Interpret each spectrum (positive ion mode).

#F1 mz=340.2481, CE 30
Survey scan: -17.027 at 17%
96.0886 / 61, 159.0655 / 73 [C7H11O4+], 202.1075 / 311 [C9H16NO4+], 216.1226 / 999 [C10H18NO4+], 237.2666 / 64, 336.2140 / 68, 340.2477 / 271 [C19H34NO4+ (precursor)]
Assignment: Composition C19H34NO4+; not identified further. This scan alone may not settle the call. RT = 1.2 min.
Chance of each structure for C19H33NO4 [M+H]+: C1CC(COC2CCC3C2OCCN3CC2CCOCC2)CCO1 0.15; something else 0.85

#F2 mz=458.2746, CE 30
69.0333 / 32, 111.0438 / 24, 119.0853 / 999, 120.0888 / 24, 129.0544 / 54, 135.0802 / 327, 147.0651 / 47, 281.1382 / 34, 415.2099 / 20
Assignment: Ranked ion formulas (unconfirmed): C23H40NO8+ 0.88. If right, neutral C23H36O8, [M+NH4]+. Assuming C23H40NO8+: assigned ions: 147.0651 C6H11O4+, 135.0802 C9H11O+, 129.0544 C6H9O3+, 119.0853 C9H11+. The spectrum may be mixed. RT = 1.1 min

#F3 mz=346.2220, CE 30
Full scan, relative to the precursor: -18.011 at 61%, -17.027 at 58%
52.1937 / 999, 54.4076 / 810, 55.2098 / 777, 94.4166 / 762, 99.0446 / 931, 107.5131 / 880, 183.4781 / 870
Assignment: Ion formula probably C17H32NO6+. This scan alone may not settle the call. Some main peaks are unassigned, so the spectrum may be mixed. RT = 1.2 min

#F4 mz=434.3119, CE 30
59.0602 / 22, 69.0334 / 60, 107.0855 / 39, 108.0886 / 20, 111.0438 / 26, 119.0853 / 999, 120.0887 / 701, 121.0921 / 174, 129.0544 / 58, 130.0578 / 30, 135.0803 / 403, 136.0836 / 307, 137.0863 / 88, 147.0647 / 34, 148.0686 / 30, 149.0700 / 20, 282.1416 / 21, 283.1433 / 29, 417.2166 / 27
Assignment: Small ions: 135.0803 C9H11O+, 129.0544 C6H9O3+, 119.0853 C9H11+, 69.0334 C4H5O+. RT = 1.2 min

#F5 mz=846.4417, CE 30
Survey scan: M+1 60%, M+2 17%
107.0852 / 22, 119.0853 / 999 [C9H11+], 120.0885 / 24, 129.0545 / 35, 135.0802 / 282 [C9H11O+], 147.0650 / 38, 281.1385 / 87 [C15H21O5+], 415.2109 / 161 [C24H31O6+]
Assignment: Ion formula probably C48H64NO12+. This ion alone may not settle the call. RT = 1.2 min

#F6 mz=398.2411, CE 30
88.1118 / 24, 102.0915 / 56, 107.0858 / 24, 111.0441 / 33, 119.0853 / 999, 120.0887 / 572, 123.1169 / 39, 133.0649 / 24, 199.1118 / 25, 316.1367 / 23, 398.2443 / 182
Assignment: Small ions: 119.0853 C9H11+, 102.0915 C5H12NO+. The spectrum may be mixed. RT = 1.2 min

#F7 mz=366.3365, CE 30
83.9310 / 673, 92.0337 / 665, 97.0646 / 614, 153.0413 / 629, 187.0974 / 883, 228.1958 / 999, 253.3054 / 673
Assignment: Ion formula probably C23H44NO2+. This scan alone may not settle the call. Some main peaks are unassigned, so the spectrum may be mixed. RT = 1.2 min

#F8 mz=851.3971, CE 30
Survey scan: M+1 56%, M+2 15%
437.1931 / 999 [C24H30NaO6+], 438.1966 / 62
Assignment: Ion formula probably C48H60NaO12+. RT = 1.2 min

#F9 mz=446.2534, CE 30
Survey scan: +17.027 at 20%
55.0176 / 29, 88.1120 / 34, 97.8905 / 22, 99.0440 / 99 [C5H7O2+], 111.0442 / 28, 113.0596 / 253 [C6H9O2+], 119.0853 / 999 [C9H11+], 128.9020 / 22, 129.0550 / 39, 135.0804 / 361 [C9H11O+], 136.0849 / 20, 216.2046 / 22, 281.1392 / 27, 415.2119 / 26
Assignment: Likely formula C25H32O6 ([M+NH4]+, ion C25H36NO6+). RT = 1.2 min.
Chance of each structure for C25H32O6 [M+NH4]+: Cc1ccc(C2OC(C(O)CO)C3OC(c4ccc(C)c(C)c4)OC(C)C3O2)cc1C 0.13; Cc1ccc(C2OC3COC(c4ccc(C(C)C)cc4)OC3C(C(O)CO)O2)cc1C 0.09; Cc1ccc(C2OCC3OC(c4ccc(C(C)C)cc4)OC(C(O)CO)C3O2)cc1C 0.05; something else 0.73

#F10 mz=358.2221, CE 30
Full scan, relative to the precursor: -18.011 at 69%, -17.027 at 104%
85.0282 / 236 [C4H5O2+], 87.0441 / 137 [C4H7O2+], 112.9444 / 135, 123.1168 / 379 [C9H15+], 144.1015 / 999 [C7H14NO2+], 144.1389 / 163 [C8H18NO+], 219.1880 / 125, 259.8421 / 132, 358.2169 / 223
Assignment: Ion formula probably C18H32NO6+. Likely class: Fatty Acyls. RT = 1.2 min

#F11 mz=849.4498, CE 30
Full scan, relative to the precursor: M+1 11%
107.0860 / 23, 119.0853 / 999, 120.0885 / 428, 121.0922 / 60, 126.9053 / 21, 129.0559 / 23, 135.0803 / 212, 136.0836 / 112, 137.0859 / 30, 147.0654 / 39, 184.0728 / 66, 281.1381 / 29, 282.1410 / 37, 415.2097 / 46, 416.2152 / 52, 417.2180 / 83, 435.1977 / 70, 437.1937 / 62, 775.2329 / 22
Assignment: Small ions: 135.0803 C9H11O+, 119.0853 C9H11+. RT = 1.2 min

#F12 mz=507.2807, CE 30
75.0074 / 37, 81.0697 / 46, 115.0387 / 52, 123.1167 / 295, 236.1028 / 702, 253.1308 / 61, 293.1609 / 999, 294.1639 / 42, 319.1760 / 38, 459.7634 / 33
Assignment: Small ions: 123.1167 C9H15+, 115.0387 C5H7O3+. RT = 1.2 min

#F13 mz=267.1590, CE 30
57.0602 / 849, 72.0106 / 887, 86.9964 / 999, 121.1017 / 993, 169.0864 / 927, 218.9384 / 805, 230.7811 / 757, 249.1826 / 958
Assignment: Composition C15H23O4+; not identified further. This scan alone may not settle the call. Some main peaks are unassigned, so the spectrum may be mixed. The spectrum may be mixed. RT = 1.2 min

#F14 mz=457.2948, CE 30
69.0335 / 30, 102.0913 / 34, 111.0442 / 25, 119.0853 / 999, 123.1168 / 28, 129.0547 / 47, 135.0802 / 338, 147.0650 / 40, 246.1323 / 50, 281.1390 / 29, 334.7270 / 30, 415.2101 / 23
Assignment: Ranked ion formulas (unconfirmed): C28H41O5+ 0.90. Assuming C28H41O5+: fragment formulas: 147.0650 C6H11O4+, 135.0802 C9H11O+, 129.0547 C6H9O3+, 119.0853 C9H11+. RT = 1.1 min

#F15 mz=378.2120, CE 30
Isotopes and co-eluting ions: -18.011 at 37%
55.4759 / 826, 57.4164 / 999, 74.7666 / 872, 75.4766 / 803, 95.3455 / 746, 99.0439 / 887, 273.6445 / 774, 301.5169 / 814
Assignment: Composition C17H32NO8+; not identified further. This scan alone may not settle the call. Some main peaks are unassigned, so the spectrum may be mixed. RT = 1.2 min

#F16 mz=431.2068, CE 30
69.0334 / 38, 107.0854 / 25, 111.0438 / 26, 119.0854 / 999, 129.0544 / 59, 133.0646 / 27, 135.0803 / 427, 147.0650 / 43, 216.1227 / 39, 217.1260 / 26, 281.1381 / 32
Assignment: Small ions: 135.0803 C9H11O+, 129.0544 C6H9O3+, 119.0854 C9H11+. The spectrum may be mixed. RT = 1.1 min

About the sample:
Mass spectrometer: Thermo Orbitrap ID-X Tribrid
This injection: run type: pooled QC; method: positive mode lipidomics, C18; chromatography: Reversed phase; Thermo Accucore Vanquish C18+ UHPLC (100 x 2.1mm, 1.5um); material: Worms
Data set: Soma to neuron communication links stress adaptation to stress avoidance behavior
